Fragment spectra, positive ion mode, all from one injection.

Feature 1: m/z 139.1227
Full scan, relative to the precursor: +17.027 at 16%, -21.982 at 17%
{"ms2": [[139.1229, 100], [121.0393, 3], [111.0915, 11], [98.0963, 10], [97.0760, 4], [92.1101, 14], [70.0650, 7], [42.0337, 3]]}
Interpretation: Ion formula C8H15N2+; adduct and structure open. (p = 1.00). RT 542 s. Collision energy 50.
Peak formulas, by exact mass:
  139.1229 = C8H15N2+ precursor
  111.0915 = C6H11N2+ loss of C2H4
  98.0963 = C6H12N+ loss of C2H3N
  97.0760 = C5H9N2+ loss of C3H6
  70.0650 = C4H8N+ loss of C4H7N
  42.0337 = C2H4N+ loss of C6H11N

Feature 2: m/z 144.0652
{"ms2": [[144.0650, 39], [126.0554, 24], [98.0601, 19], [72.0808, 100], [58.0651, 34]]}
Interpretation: Ion C6H10NO3+, likely [M+H]+ of C6H9NO3; structure open. (p = 0.86) The spectrum may be mixed. RT 547 s. Collision energy 50.
Peak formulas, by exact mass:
  144.0650 = C6H10NO3+ precursor
  126.0554 = C6H8NO2+ loss of H2O
  98.0601 = C5H8NO+ loss of CH2O2
  72.0808 = C4H10N+ loss of C2O3
  58.0651 = C3H8N+ loss of C3H2O3
Ranked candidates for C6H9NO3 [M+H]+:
  Trimethadione, CN1C(=O)OC(C)(C)C1=O: 23%
  other: 77%

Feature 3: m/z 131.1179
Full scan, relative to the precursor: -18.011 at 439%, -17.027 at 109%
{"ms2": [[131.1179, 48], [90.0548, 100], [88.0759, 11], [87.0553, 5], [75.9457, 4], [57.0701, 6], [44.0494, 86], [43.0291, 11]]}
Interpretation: Ion formula C6H15N2O+; adduct and structure open. (p = 0.98). RT 546 s. Collision energy 50.
Peak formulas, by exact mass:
  131.1179 = C6H15N2O+ precursor
  88.0759 = C4H10NO+ loss of C2H5N
  87.0553 = C3H7N2O+ loss of C3H8
  57.0701 = C4H9+ loss of C2H6N2O
  44.0494 = C2H6N+ loss of C4H9NO

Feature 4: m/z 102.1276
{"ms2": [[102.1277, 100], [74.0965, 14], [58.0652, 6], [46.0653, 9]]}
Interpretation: [M+H]+ of C6H15N, probably Triethylamine, CCN(CC)CC. (p = 0.71). RT 539 s. Collision energy 50.
Peak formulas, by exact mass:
  102.1277 = C6H16N+ precursor
  74.0965 = C4H12N+ loss of C2H4
  58.0652 = C3H8N+ loss of C3H8
  46.0653 = C2H8N+ loss of C4H8
Ranked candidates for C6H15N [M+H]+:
  Triethylamine, CCN(CC)CC: 71%
  other: 29%

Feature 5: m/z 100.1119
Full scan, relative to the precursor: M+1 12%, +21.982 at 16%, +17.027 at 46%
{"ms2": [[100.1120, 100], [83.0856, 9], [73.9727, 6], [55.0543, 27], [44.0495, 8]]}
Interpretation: Ion C6H14N+, likely [M+H]+ of C6H13N; structure open. (p = 0.85). RT 547 s. Collision energy 50.
Peak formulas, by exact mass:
  100.1120 = C6H14N+ precursor
  83.0856 = C6H11+ loss of NH3
  55.0543 = C4H7+ loss of C2H7N
  44.0495 = C2H6N+ loss of C4H8
Ranked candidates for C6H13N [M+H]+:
  Cyclohexylamine, NC1CCCCC1: 17%
  Hexamethyleneimine, C1CCCNCC1: 4%
  2,4-dimethylcyclobutan-1-amine, CC1CC(C)C1N: 3%
  other: 76%

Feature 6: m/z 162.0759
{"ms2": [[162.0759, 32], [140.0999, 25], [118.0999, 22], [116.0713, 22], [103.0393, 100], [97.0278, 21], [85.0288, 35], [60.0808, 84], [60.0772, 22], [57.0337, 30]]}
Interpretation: Ion C6H12NO4+, likely [M+H]+ of C6H11NO4; structure open. Likely class: Carboxylic acids and derivatives. (p = 0.81) The spectrum may be mixed. RT 543 s. Collision energy 50.
Peak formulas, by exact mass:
  162.0759 = C6H12NO4+ precursor
  116.0713 = C5H10NO2+ loss of CH2O2
  103.0393 = C4H7O3+ loss of C2H5NO
  97.0278 = C5H5O2+ loss of CH7NO2
  85.0288 = C4H5O2+ loss of C2H7NO2
  60.0808 = C3H10N+ loss of C3H2O4
  57.0337 = C3H5O+ loss of C3H7NO3

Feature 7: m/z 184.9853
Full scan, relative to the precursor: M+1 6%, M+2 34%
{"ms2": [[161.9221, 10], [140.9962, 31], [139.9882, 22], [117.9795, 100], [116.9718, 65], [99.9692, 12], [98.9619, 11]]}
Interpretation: Likely inorganic or metal-containing ion. (p = 0.80). RT 544 s. Collision energy 50.

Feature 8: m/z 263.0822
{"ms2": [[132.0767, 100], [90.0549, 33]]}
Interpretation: Tentative composition C8H20KN2O3S+. Another ion of the same compound would help confirm this. The spectrum may be mixed. RT 545 s. Collision energy 50.

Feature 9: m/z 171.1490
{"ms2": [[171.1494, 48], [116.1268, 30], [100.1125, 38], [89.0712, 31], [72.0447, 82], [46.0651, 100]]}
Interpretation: Ion C9H19N2O+, likely [M+H]+ of C9H18N2O; structure open. (p = 0.80) The spectrum may be mixed. RT 540 s. Collision energy 50.
Peak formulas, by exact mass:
  171.1494 = C9H19N2O+ precursor
  100.1125 = C6H14N+ loss of C3H5NO
  89.0712 = C3H9N2O+ loss of C6H10
  72.0447 = C3H6NO+ loss of C6H13N
  46.0651 = C2H8N+ loss of C7H11NO
Ranked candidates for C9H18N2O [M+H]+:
  3-Cyclohexyl-1,1-dimethylurea, CN(C)C(=O)NC1CCCCC1: 13%
  other: 87%

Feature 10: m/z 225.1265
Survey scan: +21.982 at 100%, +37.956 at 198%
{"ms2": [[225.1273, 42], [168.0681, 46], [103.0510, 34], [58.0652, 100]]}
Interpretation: Ion C8H21N2O3S+, likely [M+H]+ of C8H20N2O3S; structure open. (p = 0.82). RT 543 s. Collision energy 50.
Peak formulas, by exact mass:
  225.1273 = C8H21N2O3S+ precursor
  168.0681 = C5H14NO3S+ loss of C3H7N
  103.0510 = C3H7N2O2+ loss of C5H14OS
  58.0652 = C3H8N+ loss of C5H13NO3S

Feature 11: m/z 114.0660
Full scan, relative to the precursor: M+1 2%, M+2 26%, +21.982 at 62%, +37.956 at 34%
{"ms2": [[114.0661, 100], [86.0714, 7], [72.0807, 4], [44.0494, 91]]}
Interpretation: [M+H]+ of C4H7N3O, probably Creatinine, CN1CC(=O)NC1=N. (p = 0.87). RT 542 s. Collision energy 50.
Peak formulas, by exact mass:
  114.0661 = C4H8N3O+ precursor
  86.0714 = C3H8N3+ loss of CO
  44.0494 = C2H6N+ loss of C2H2N2O
Ranked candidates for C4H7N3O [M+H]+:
  Creatinine, CN1CC(=O)NC1=N: 87%
  other: 13%

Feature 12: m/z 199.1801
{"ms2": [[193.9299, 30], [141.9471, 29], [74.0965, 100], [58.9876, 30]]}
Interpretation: Tentative composition C11H23N2O+. (p = 0.51). RT 543 s. Collision energy 50.
Peak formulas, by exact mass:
  74.0965 = C4H12N+ loss of C7H11NO

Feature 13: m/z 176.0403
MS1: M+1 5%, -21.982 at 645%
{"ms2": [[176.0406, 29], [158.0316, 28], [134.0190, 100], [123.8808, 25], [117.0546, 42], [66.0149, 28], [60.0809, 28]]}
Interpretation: Unassigned. RT 547 s. Collision energy 50.

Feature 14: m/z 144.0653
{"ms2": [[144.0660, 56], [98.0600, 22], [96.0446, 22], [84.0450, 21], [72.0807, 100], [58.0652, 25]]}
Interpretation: Ion C6H10NO3+, likely [M+H]+ of C6H9NO3; structure open. (p = 0.84) The spectrum may be mixed. RT 541 s. Collision energy 50.
Peak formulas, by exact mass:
  144.0660 = C6H10NO3+ precursor
  98.0600 = C5H8NO+ loss of CH2O2
  96.0446 = C5H6NO+ loss of CH4O2
  84.0450 = C4H6NO+ loss of C2H4O2
  72.0807 = C4H10N+ loss of C2O3
  58.0652 = C3H8N+ loss of C3H2O3
Ranked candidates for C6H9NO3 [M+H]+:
  Trimethadione, CN1C(=O)OC(C)(C)C1=O: 23%
  other: 77%

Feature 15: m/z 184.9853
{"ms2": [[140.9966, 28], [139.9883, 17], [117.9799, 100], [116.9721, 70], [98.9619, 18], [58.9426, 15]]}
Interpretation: Likely inorganic or metal-containing ion. (p = 0.80). RT 540 s. Collision energy 50.

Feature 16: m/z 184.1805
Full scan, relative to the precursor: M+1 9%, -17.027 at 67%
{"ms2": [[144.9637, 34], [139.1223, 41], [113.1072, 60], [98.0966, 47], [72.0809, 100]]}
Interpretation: Ion C10H22N3+, likely [M+H]+ of C10H21N3; structure open. (p = 0.83). RT 541 s. Collision energy 50.
Peak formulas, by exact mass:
  139.1223 = C8H15N2+ loss of C2H7N
  113.1072 = C6H13N2+ loss of C4H9N
  98.0966 = C6H12N+ loss of C4H10N2
  72.0809 = C4H10N+ loss of C6H12N2

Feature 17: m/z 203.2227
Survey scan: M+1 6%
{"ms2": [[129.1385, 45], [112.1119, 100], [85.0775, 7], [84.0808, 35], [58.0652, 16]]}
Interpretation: Best structure, with high confidence: Spermine, NCCCNCCCCNCCCN (C10H26N4, [M+H]+). Some main peaks are unassigned, so the spectrum may be mixed. RT 542 s. Collision energy 50.

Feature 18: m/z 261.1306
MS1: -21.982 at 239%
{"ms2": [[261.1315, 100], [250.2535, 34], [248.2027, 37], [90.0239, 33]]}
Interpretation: Ion formula C10H22NaO6+; adduct and structure open. Another ion of the same compound would help confirm this. RT 544 s. Collision energy 50.

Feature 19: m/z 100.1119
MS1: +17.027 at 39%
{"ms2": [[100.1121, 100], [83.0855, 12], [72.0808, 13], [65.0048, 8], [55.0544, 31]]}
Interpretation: Ion C6H14N+, likely [M+H]+ of C6H13N; structure open. (p = 0.90). RT 542 s. Collision energy 50.
Peak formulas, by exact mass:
  100.1121 = C6H14N+ precursor
  83.0855 = C6H11+ loss of NH3
  72.0808 = C4H10N+ loss of C2H4
  55.0544 = C4H7+ loss of C2H7N
Ranked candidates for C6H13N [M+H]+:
  Cyclohexylamine, NC1CCCCC1: 18%
  1,2-dimethylcyclobutan-1-amine, CC1CCC1(C)N: 9%
  Hexamethyleneimine, C1CCCNCC1: 7%
  other: 66%

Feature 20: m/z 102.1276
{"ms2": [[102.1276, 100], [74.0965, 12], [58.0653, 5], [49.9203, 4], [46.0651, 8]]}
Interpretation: [M+H]+ of C6H15N, probably Triethylamine, CCN(CC)CC. (p = 0.71). RT 544 s. Collision energy 50.
Peak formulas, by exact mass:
  102.1276 = C6H16N+ precursor
  74.0965 = C4H12N+ loss of C2H4
  58.0653 = C3H8N+ loss of C3H8
  46.0651 = C2H8N+ loss of C4H8
Ranked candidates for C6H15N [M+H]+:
  Triethylamine, CCN(CC)CC: 71%
  other: 29%

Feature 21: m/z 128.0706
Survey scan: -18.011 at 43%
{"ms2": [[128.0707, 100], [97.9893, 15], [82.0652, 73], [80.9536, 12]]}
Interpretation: Tentative composition C6H10NO2+. Likely class: Carboxylic acids and derivatives. (p = 0.79). RT 543 s. Collision energy 50.
Peak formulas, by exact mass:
  128.0707 = C6H10NO2+ precursor
  82.0652 = C5H8N+ loss of CH2O2
Ranked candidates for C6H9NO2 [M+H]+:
  2,3,4,5-tetrahydropyridine-2-carboxylic acid, O=C(O)C1CCCC=N1: 7%
  4-Methylene-proline, C=C1CNC(C(=O)O)C1: 3%
  other: 90%

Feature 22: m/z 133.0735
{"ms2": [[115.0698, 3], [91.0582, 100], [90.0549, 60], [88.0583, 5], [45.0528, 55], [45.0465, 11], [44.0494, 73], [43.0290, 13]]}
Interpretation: Small ions: 90.0549 C3H8NO2+, 44.0494 C2H6N+. The spectrum may be mixed. RT 545 s. Collision energy 50.

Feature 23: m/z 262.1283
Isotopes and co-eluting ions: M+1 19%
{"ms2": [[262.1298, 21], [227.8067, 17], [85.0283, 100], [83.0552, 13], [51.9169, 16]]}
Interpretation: Ion formula C11H20NO6+; adduct and structure open. A better scan would help confirm this. (p = 0.93). RT 543 s. Collision energy 50.
Peak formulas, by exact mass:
  262.1298 = C11H20NO6+ precursor
  85.0283 = C4H5O2+ loss of C7H15NO4

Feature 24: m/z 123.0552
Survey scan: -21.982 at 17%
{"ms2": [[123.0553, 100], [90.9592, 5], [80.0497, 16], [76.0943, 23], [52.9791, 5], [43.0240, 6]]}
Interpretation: Tentative composition C6H7N2O+. RT 544 s. Collision energy 50.

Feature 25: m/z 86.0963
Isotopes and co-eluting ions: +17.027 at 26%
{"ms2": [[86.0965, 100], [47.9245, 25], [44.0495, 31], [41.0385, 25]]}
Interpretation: Ion C5H12N+, likely [M+H]+ of C5H11N; structure open. (p = 0.83). RT 545 s. Collision energy 50.
Peak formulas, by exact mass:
  86.0965 = C5H12N+ precursor
  44.0495 = C2H6N+ loss of C3H6
  41.0385 = C3H5+ loss of C2H7N
Ranked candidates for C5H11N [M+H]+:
  Piperidine, C1CCNCC1: 17%
  other: 83%

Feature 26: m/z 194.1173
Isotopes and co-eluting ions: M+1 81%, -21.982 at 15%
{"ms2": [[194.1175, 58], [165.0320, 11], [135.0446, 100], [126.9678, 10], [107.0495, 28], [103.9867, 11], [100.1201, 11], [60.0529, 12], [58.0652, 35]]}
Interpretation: Losses from the precursor: C3H9N to 135.0446. Small ions: 107.0495 C7H7O+, 58.0652 C3H8N+. RT 542 s. Collision energy 50.

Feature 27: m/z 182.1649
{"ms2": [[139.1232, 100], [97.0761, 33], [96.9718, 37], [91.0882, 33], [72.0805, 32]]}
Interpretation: Ion C10H20N3+, likely [M+H]+ of C10H19N3; structure open. (p = 0.84). RT 543 s. Collision energy 50.
Peak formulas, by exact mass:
  139.1232 = C8H15N2+ loss of C2H5N
  97.0761 = C5H9N2+ loss of C5H11N
  72.0805 = C4H10N+ loss of C6H10N2

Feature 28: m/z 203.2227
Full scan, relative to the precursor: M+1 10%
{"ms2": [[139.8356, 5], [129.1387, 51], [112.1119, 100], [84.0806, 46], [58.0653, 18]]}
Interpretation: Best structure, with high confidence: Spermine, NCCCNCCCCNCCCN (C10H26N4, [M+H]+). Likely class: Organonitrogen compounds. (p = 0.92). RT 547 s. Collision energy 50.
Peak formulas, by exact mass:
  129.1387 = C7H17N2+ from *CCCCNCCCN
  84.0806 = C5H10N+ loss of C5H17N3
  58.0653 = C3H8N+ loss of C7H19N3
Ranked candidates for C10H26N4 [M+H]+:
  Spermine, NCCCNCCCCNCCCN: 92%
  other: 8%

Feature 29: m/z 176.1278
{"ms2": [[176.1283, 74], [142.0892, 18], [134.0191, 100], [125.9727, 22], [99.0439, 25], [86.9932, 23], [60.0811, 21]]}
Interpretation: Tentative composition C8H18NO3+. A better scan would help confirm this. Some main peaks are unassigned, so the spectrum may be mixed. The spectrum may be mixed. RT 546 s. Collision energy 50.

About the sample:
Sample origin: Homo sapiens (uninfected)
Instrument: Thermo Orbitrap Exploris 240
Sample metadata: dose: 41 µM; health: uninfected; time: 12 h; material: red blood cells; chromatography: HILIC; Atlantis Premier BEH Z-HILIC (100 x 2.1mm, 1.7um)
Study: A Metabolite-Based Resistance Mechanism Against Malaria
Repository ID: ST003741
